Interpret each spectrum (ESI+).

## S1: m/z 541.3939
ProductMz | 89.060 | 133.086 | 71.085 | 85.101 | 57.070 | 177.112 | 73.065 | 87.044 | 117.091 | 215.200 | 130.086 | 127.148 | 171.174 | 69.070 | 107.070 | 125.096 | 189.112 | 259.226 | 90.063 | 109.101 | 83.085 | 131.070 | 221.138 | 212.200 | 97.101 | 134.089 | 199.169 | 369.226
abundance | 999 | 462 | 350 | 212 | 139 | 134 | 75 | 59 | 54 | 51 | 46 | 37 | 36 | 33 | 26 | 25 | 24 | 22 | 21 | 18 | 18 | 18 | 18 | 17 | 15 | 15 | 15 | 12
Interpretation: [M+H]+ of C27H56O10; a weak lead is CCCCCCCCCOCCOCCOCCOCCOCCOCCOCCOCCOCCO or something close to it. Retention 6.1 min.
Possible structures for C27H56O10 [M+H]+ (probability): CCCCCCCCCOCCOCCOCCOCCOCCOCCOCCOCCOCCO, p=0.41 | none of these, p=0.59
Fragment ions: 215.200: C13H27O2+ | 177.112: C8H17O4+ | 133.086: C6H13O3+ | 117.091: C6H13O2+ | 89.060: C4H9O2+ | 87.044: C4H7O2+ | 85.101: C6H13+ | 73.065: C4H9O+ | 71.085: C5H11+ | 57.070: C4H9+

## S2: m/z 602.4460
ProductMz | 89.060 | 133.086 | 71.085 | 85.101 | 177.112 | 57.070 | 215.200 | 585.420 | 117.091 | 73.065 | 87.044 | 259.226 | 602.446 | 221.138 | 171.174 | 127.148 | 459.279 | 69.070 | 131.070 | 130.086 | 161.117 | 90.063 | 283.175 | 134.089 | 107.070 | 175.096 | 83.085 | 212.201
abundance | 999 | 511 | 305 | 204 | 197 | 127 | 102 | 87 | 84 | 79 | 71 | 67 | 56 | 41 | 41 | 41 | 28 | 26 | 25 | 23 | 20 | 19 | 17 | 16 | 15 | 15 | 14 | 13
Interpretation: Tentatively CCCCCCCCCOCCOCCOCCOCCOCCOCCOCCOCCOCCOCCO (C29H60O11, [M+NH4]+). Likely class: Organooxygen compounds. Retention 6.1 min.
Possible structures for C29H60O11 [M+NH4]+ (probability): CCCCCCCCCOCCOCCOCCOCCOCCOCCOCCOCCOCCOCCO, p=0.60 | none of these, p=0.40
Fragment ions: 602.446: C29H64NO11+ precursor | 585.420: C29H61O11+ (loss of NH3) | 259.226: C15H31O3+ | 221.138: C10H21O5+ | 215.200: C13H27O2+ | 177.112: C8H17O4+ | 171.174: C11H23O+ | 133.086: C6H13O3+ | 127.148: C9H19+ | 117.091: C6H13O2+ | 89.060: C4H9O2+ | 87.044: C4H7O2+ | 85.101: C6H13+ | 73.065: C4H9O+ | 71.085: C5H11+ | 57.070: C4H9+

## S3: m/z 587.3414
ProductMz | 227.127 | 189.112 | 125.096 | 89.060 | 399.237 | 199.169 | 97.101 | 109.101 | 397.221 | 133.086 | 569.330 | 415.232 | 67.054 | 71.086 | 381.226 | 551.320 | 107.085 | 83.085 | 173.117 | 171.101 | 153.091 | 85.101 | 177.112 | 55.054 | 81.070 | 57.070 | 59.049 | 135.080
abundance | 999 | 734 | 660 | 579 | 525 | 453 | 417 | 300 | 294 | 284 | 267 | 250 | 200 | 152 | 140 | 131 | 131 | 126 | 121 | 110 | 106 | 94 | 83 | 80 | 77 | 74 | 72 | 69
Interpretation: Best ion formula, uncertain: C30H51O11+. Retention 6.2 min.
Fragment ions: 569.330: C30H49O10+ (loss of H2O) | 551.320: C30H47O9+ (loss of 2 H2O) | 415.232: C21H35O8+ | 399.237: C21H35O7+ | 397.221: C21H33O7+ | 381.226: C21H33O6+ | 227.127: C12H19O4+ | 199.169: C12H23O2+ | 189.112: C9H17O4+ | 177.112: C8H17O4+ | 173.117: C9H17O3+ | 171.101: C9H15O3+ | 153.091: C9H13O2+ | 135.080: C9H11O+ | 133.086: C6H13O3+ | 125.096: C8H13O+ | 109.101: C8H13+ | 107.085: C8H11+ | 97.101: C7H13+ | 89.060: C4H9O2+ | 85.101: C6H13+ | 83.085: C6H11+ | 81.070: C6H9+ | 71.086: C5H11+ | 67.054: C5H7+ | 59.049: C3H7O+ | 57.070: C4H9+ | 55.054: C4H7+

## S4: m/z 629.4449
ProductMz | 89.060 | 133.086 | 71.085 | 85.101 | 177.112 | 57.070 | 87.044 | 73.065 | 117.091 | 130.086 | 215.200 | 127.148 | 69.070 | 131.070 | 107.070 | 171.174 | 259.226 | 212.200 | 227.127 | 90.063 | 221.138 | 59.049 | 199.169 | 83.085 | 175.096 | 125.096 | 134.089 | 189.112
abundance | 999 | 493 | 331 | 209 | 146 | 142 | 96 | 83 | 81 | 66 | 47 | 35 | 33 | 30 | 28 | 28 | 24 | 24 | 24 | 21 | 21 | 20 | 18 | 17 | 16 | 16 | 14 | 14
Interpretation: [M+H]+ of C31H64O12; a weak lead is CCCCCCCCCOCCOCCOCCOCCOCCOCCOCCOCCOCCOCCOCCO or something close to it. Retention 6.2 min.
Possible structures for C31H64O12 [M+H]+ (probability): CCCCCCCCCOCCOCCOCCOCCOCCOCCOCCOCCOCCOCCOCCO, p=0.38 | none of these, p=0.62
Fragment ions: 215.200: C13H27O2+ | 177.112: C8H17O4+ | 133.086: C6H13O3+ | 117.091: C6H13O2+ | 89.060: C4H9O2+ | 87.044: C4H7O2+ | 85.101: C6H13+ | 73.065: C4H9O+ | 71.085: C5H11+ | 57.070: C4H9+

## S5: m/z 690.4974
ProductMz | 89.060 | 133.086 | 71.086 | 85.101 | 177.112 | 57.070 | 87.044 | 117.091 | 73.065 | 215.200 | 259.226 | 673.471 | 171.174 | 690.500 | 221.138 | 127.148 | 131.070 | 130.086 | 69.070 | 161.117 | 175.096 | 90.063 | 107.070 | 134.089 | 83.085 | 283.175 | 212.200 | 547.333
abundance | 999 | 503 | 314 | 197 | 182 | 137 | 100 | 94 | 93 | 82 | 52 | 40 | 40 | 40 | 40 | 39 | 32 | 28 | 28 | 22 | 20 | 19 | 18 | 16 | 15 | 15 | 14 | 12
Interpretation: Tentatively CCCCCCCCCOCCOCCOCCOCCOCCOCCOCCOCCOCCOCCOCCOCCO (C33H68O13, [M+NH4]+). Likely class: Organooxygen compounds. Retention 6.2 min.
Possible structures for C33H68O13 [M+NH4]+ (probability): CCCCCCCCCOCCOCCOCCOCCOCCOCCOCCOCCOCCOCCOCCOCCO, p=0.53 | none of these, p=0.47
Fragment ions: 690.500: C33H72NO13+ precursor | 673.471: C33H69O13+ (loss of NH3) | 259.226: C15H31O3+ | 215.200: C13H27O2+ | 177.112: C8H17O4+ | 171.174: C11H23O+ | 133.086: C6H13O3+ | 117.091: C6H13O2+ | 89.060: C4H9O2+ | 87.044: C4H7O2+ | 85.101: C6H13+ | 73.065: C4H9O+ | 71.086: C5H11+ | 57.070: C4H9+

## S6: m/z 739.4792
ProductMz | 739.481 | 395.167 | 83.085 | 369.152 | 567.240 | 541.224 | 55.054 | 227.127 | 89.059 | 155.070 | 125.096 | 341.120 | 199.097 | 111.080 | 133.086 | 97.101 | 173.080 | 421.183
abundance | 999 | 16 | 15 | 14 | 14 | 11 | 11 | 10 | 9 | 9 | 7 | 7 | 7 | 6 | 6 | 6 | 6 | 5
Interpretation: Best ion formula, uncertain: C35H72NaO14+. This ion alone may not settle the call. Retention 6.2 min.
Fragment ions: 739.481: C35H72NaO14+ precursor | 227.127: C12H19O4+ | 199.097: C10H15O4+ | 173.080: C8H13O4+ | 155.070: C8H11O3+ | 133.086: C6H13O3+ | 125.096: C8H13O+ | 111.080: C7H11O+ | 97.101: C7H13+ | 89.059: C4H9O2+ | 83.085: C6H11+ | 55.054: C4H7+

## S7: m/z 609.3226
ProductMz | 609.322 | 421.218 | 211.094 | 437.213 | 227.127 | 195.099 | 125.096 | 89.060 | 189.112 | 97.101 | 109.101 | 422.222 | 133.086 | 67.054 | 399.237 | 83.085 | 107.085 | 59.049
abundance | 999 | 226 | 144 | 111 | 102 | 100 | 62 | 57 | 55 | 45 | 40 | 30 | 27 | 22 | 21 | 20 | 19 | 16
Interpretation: Best ion formula, uncertain: C30H50NaO11+. Retention 6.1 min.
Fragment ions: 609.322: C30H50NaO11+ precursor | 437.213: C21H34NaO8+ | 421.218: C21H34NaO7+ | 399.237: C21H35O7+ | 227.127: C12H19O4+ | 211.094: C9H16NaO4+ | 195.099: C9H16NaO3+ | 189.112: C9H17O4+ | 133.086: C6H13O3+ | 125.096: C8H13O+ | 109.101: C8H13+ | 107.085: C8H11+ | 97.101: C7H13+ | 89.060: C4H9O2+ | 83.085: C6H11+ | 67.054: C5H7+ | 59.049: C3H7O+

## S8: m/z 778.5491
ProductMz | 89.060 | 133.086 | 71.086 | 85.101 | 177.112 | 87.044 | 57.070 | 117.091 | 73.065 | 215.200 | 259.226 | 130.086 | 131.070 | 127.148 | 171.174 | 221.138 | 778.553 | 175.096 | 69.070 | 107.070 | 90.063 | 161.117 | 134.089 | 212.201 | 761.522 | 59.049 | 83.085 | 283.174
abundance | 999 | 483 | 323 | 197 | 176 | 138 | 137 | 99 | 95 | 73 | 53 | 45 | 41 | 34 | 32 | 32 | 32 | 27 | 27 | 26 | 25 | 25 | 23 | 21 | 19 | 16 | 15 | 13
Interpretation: [M+NH4]+ of C37H76O15; a weak lead is CCCCCCCCCOCCOCCOCCOCCOCCOCCOCCOCCOCCOCCOCCOCCOCCOCCO or something close to it. Retention 6.2 min.
Possible structures for C37H76O15 [M+NH4]+ (probability): CCCCCCCCCOCCOCCOCCOCCOCCOCCOCCOCCOCCOCCOCCOCCOCCOCCO, p=0.38 | none of these, p=0.62
Fragment ions: 778.553: C37H80NO15+ precursor | 259.226: C15H31O3+ | 215.200: C13H27O2+ | 177.112: C8H17O4+ | 133.086: C6H13O3+ | 131.070: C6H11O3+ | 117.091: C6H13O2+ | 89.060: C4H9O2+ | 87.044: C4H7O2+ | 85.101: C6H13+ | 73.065: C4H9O+ | 71.086: C5H11+ | 57.070: C4H9+

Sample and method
Source given for the study: built environment
Acquired on: Q Exactive
Study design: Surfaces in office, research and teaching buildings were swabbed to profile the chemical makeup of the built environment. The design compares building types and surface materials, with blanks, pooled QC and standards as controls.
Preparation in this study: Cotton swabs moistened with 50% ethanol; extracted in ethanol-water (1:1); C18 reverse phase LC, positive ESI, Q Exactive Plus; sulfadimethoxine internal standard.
Extract: 50% ethanol
Method: C18 positive ESI Q Exactive Plus
Setting: research building
Material: cloth surface swab
Surface location: elevatorFloor
Dataset: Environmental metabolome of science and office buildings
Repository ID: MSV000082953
